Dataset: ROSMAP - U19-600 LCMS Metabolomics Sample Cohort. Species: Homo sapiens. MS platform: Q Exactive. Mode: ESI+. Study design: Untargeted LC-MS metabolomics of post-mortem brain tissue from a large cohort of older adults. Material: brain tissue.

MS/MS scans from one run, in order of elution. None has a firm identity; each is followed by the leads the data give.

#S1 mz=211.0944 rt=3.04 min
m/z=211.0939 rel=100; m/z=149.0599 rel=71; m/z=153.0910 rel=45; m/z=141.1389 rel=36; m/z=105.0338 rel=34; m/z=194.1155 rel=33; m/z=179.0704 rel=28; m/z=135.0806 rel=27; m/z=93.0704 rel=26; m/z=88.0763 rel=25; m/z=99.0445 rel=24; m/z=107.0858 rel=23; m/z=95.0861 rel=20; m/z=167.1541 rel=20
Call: Ion formula probably C9H16NaO4+. This scan alone may not settle the call. Confidence 0.87.
Peak formulas, by exact mass: m/z 93.0704 C7H9+ | m/z 95.0861 C7H11+ | m/z 99.0445 C5H7O2+ | m/z 105.0338 C7H5O+ | m/z 107.0858 C8H11+ | m/z 135.0806 C9H11O+ loss of H5NaO3 | m/z 153.0910 C9H13O2+ loss of H3NaO2 | m/z 211.0939 precursor
Ranked candidates for C9H16O4 [M+Na]+: Azelaic acid, O=C(O)CCCCCCCC(=O)O, p=0.07 | 1,5-dimethyl-8-oxabicyclo[3.2.1]octane-3,6,7-triol, CC12CC(O)CC(C)(O1)C(O)C2O, p=0.04 | not listed, p=0.89

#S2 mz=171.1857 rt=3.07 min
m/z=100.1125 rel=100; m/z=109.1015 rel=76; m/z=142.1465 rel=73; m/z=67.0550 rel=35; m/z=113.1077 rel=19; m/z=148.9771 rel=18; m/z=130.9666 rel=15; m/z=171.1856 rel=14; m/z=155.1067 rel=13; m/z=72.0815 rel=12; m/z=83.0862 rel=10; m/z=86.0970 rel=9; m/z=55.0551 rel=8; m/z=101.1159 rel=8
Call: Likely formula C10H22N2 ([M+H]+, ion C10H23N2+). Confidence 0.85.
Peak formulas, by exact mass: m/z 55.0551 C4H7+ | m/z 67.0550 C5H7+ | m/z 72.0815 C4H10N+ loss of C6H13N | m/z 83.0862 C6H11+ loss of C4H12N2 | m/z 86.0970 C5H12N+ loss of C5H11N | m/z 100.1125 C6H14N+ loss of C4H9N | m/z 113.1077 C6H13N2+ loss of C4H10 | m/z 171.1856 precursor

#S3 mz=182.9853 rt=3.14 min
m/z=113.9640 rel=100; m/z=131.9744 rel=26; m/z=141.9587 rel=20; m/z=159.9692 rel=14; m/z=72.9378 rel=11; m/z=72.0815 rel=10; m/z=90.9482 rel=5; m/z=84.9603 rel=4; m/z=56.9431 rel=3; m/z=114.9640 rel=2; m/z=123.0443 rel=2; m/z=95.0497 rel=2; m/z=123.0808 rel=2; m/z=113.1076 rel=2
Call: Reads as inorganic or metal-containing ion. Confidence 0.80.
